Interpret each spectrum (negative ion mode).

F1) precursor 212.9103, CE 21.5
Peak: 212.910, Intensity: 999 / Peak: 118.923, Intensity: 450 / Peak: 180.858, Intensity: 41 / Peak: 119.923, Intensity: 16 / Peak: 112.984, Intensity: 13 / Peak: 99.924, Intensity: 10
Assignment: Reads as inorganic or metal-containing ion. Estimated probability 0.80. Observed at 431 s.

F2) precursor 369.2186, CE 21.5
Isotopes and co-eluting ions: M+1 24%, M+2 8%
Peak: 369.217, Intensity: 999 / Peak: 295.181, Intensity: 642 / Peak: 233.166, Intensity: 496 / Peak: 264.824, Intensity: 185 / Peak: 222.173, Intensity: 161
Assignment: Tentative composition C22H29N2O3-. Estimated probability 0.81. Observed at 431 s.
Fragment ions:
222.173: C13H22N2O-•
233.166: C14H21N2O-
295.181: C19H23N2O- (loss of C3H6O2)
369.217: C22H29N2O3- (precursor)

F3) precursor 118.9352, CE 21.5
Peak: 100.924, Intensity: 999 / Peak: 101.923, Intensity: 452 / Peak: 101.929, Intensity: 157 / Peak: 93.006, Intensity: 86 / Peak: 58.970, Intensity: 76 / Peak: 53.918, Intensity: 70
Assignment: Reads as inorganic or metal-containing ion. Estimated probability 0.80. The spectrum may be mixed. Observed at 431 s.

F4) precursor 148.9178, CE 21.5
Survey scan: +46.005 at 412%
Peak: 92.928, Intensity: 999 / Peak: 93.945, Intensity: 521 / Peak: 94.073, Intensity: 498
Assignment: Reads as inorganic or metal-containing ion. A better scan would help confirm this. Estimated probability 0.78. Observed at 432 s.

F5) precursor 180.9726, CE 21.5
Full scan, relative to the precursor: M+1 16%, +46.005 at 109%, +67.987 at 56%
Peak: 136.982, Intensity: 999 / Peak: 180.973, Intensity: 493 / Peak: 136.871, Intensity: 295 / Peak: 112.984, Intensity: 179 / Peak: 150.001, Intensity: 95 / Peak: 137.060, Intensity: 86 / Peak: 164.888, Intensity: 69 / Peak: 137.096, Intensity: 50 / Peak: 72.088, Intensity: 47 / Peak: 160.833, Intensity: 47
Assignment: Reads as inorganic or metal-containing ion. Estimated probability 0.80. Observed at 432 s.

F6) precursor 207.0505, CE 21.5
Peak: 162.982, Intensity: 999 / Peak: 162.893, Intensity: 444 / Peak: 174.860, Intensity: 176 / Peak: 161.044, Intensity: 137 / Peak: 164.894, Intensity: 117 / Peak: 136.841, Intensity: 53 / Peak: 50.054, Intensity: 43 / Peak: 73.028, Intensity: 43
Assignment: Reads as inorganic or metal-containing ion. Estimated probability 0.80. The spectrum may be mixed. Observed at 432 s.

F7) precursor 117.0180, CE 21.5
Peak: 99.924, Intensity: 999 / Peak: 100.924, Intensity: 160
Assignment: Reads as inorganic or metal-containing ion. A better scan would help confirm this. Estimated probability 0.78. The spectrum may be mixed. Observed at 432 s.

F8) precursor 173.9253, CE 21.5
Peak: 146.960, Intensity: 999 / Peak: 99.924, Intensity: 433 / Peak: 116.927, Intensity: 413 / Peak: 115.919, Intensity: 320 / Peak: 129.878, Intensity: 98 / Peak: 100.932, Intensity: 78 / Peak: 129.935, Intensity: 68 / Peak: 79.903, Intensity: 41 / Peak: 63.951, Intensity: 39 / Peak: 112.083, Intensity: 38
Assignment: Reads as inorganic or metal-containing ion. Estimated probability 0.80. Observed at 432 s.

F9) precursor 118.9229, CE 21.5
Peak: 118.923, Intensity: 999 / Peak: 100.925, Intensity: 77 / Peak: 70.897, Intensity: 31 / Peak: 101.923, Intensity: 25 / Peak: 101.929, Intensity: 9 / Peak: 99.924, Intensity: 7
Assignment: Reads as inorganic or metal-containing ion. Estimated probability 0.65. The spectrum may be mixed. Observed at 432 s.

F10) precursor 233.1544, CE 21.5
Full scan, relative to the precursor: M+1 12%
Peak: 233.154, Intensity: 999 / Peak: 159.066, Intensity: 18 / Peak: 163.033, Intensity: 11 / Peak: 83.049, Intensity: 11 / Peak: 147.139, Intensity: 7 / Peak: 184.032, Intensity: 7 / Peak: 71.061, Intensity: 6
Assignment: Tentative composition C15H21O2-. A better scan would help confirm this. Observed at 433 s.

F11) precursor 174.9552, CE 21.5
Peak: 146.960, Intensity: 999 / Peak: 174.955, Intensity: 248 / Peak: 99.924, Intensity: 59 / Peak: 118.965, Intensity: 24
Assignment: Reads as inorganic or metal-containing ion. Estimated probability 0.80. Observed at 433 s.

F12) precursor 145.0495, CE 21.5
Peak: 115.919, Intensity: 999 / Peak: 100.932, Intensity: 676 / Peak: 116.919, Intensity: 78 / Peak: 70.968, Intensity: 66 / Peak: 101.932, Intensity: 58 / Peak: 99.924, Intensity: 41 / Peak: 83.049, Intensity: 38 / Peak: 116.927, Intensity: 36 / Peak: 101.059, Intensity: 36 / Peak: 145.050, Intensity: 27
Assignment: Reads as inorganic or metal-containing ion. Estimated probability 0.80. The spectrum may be mixed. Observed at 433 s.

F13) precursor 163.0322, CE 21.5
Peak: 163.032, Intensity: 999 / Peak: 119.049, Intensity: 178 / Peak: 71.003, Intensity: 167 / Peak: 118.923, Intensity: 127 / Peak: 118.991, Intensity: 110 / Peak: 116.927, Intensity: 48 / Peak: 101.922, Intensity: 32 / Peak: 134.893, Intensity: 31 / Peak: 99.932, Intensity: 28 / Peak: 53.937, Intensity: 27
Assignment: Reads as inorganic or metal-containing ion. A better scan would help confirm this. Estimated probability 0.78. The spectrum may be mixed. Observed at 433 s.

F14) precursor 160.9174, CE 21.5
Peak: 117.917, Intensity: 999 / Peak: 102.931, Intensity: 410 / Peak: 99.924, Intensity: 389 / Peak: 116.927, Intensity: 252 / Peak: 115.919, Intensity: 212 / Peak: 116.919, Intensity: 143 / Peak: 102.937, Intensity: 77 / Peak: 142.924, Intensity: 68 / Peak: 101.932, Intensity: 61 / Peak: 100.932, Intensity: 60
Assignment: Reads as inorganic or metal-containing ion. Estimated probability 0.80. The spectrum may be mixed. Observed at 433 s.

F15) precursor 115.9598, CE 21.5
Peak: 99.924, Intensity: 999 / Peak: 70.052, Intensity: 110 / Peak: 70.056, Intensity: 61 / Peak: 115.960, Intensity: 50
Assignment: Reads as inorganic or metal-containing ion. A better scan would help confirm this. Estimated probability 0.78. The spectrum may be mixed. Observed at 433 s.

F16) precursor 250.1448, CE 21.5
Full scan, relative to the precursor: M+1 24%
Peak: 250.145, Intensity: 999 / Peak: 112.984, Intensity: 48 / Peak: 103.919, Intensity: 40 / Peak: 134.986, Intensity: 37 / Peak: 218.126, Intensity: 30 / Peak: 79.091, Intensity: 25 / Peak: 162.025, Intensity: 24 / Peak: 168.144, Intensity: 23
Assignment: Reads as inorganic or metal-containing ion. A better scan would help confirm this. Estimated probability 0.78. Observed at 433 s.

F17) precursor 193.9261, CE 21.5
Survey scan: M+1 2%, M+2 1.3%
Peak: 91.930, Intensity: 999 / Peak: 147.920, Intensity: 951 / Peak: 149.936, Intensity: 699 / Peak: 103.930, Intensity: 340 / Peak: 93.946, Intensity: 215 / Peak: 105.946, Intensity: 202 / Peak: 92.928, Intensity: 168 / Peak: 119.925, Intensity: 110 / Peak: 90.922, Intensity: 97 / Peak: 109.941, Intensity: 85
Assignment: Reads as inorganic or metal-containing ion. Estimated probability 0.80. Observed at 434 s.

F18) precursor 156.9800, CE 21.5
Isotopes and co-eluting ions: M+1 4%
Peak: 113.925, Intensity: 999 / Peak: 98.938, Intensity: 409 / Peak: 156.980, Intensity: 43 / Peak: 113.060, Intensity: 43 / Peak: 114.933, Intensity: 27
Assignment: Reads as inorganic or metal-containing ion. Estimated probability 0.80. Observed at 434 s.

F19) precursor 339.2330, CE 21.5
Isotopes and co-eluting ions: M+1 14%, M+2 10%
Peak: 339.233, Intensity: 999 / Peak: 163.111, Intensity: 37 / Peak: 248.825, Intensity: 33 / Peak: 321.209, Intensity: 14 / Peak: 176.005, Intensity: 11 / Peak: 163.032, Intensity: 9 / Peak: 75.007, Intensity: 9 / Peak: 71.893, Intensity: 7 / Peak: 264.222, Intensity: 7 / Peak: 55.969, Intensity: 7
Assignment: Ion formula C23H31O2-; adduct and structure open. Observed at 434 s.

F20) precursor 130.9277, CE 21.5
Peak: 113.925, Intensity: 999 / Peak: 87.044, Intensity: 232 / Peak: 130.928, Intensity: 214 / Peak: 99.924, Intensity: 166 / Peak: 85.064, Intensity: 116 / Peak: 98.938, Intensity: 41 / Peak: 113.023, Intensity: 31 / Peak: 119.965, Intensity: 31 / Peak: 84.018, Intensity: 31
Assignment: Reads as inorganic or metal-containing ion. Estimated probability 0.80. The spectrum may be mixed. Observed at 434 s.

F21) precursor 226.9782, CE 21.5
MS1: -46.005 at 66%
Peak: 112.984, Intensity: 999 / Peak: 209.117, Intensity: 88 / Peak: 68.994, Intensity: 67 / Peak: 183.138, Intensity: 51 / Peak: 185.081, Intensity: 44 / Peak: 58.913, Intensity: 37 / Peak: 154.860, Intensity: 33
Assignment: Reads as inorganic or metal-containing ion. A better scan would help confirm this. Estimated probability 0.78. Observed at 434 s.

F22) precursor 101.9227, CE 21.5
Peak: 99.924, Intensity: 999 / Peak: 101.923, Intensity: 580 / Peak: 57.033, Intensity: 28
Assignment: Reads as inorganic or metal-containing ion. Estimated probability 0.65. The spectrum may be mixed. Observed at 435 s.

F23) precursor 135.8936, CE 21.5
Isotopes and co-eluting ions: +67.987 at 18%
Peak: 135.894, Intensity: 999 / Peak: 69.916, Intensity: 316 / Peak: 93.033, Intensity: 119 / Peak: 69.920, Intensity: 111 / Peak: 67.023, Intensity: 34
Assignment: Reads as inorganic or metal-containing ion. Estimated probability 0.80. Observed at 435 s.

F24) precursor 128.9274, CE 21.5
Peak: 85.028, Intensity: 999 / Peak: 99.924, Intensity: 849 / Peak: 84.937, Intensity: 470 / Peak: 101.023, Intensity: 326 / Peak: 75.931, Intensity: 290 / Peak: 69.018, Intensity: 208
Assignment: Reads as inorganic or metal-containing ion. A better scan would help confirm this. Estimated probability 0.78. The spectrum may be mixed. Observed at 435 s.

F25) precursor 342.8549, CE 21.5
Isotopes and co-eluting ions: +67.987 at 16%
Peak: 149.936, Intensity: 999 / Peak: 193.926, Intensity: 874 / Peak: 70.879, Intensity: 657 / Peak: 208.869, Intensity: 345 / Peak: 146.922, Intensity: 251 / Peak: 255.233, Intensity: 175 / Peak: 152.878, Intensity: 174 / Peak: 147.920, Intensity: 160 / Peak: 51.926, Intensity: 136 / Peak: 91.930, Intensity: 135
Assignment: Reads as inorganic or metal-containing ion. Estimated probability 0.80. Observed at 435 s.

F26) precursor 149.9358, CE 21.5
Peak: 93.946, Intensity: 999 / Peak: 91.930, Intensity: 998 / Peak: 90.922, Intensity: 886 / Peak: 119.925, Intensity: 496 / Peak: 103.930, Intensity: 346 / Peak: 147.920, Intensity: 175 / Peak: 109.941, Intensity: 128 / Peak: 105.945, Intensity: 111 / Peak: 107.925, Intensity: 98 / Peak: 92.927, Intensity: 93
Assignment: Reads as inorganic or metal-containing ion. Estimated probability 0.80. Observed at 436 s.

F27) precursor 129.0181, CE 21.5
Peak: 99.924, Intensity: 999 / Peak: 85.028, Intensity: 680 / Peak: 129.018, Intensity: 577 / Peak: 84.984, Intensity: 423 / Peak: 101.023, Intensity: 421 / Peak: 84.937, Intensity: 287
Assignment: Reads as inorganic or metal-containing ion. Estimated probability 0.80. The spectrum may be mixed. Observed at 436 s.

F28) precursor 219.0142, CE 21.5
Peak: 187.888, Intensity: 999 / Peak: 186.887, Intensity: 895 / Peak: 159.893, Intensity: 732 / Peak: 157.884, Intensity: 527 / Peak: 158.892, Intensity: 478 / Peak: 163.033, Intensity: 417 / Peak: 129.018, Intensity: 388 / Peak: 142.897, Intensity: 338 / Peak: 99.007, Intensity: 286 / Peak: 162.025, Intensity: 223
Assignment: Reads as inorganic or metal-containing ion. Estimated probability 0.80. The spectrum may be mixed. Observed at 436 s.

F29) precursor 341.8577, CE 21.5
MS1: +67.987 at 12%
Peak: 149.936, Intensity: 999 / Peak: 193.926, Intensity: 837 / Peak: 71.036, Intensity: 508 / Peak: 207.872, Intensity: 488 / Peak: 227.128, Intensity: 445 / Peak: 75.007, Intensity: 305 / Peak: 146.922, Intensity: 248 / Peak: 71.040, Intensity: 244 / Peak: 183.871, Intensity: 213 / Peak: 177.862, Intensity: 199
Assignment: Reads as inorganic or metal-containing ion. Estimated probability 0.65. Observed at 436 s.

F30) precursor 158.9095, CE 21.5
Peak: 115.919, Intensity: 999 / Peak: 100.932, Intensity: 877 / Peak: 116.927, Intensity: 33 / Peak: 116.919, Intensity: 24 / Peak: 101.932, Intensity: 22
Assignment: Reads as inorganic or metal-containing ion. Estimated probability 0.80. The spectrum may be mixed. Observed at 437 s.

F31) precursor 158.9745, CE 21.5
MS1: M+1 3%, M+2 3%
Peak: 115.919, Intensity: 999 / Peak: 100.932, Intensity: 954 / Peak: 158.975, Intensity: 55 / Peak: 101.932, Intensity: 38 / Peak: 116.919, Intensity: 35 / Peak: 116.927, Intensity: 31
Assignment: Reads as inorganic or metal-containing ion. Estimated probability 0.80. Observed at 437 s.

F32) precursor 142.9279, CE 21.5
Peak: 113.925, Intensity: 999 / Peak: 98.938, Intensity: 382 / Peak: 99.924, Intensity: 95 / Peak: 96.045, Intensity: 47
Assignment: Reads as inorganic or metal-containing ion. Estimated probability 0.80. Observed at 437 s.

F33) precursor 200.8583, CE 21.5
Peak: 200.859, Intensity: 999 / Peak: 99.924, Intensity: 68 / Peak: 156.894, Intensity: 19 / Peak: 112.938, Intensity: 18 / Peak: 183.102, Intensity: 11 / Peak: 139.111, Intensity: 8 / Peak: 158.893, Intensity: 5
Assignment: Reads as inorganic or metal-containing ion. Estimated probability 0.80. Observed at 437 s.

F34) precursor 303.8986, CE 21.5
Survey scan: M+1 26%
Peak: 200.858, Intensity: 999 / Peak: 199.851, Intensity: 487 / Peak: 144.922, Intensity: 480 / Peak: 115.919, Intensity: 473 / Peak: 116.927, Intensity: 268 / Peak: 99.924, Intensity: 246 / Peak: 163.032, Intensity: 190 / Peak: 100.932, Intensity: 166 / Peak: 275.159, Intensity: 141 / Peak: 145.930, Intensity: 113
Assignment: Reads as inorganic or metal-containing ion. Estimated probability 0.80. Observed at 437 s.

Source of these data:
Organism: Solanum lycopersicum
Mass spectrometer: Thermo Q Exactive Plus Orbitrap
Method: C30 reversed phase, negative mode
Treatment: control (no waterlogging)
Strain: Moneymaker
Extract: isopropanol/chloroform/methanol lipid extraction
Material: roots
Title: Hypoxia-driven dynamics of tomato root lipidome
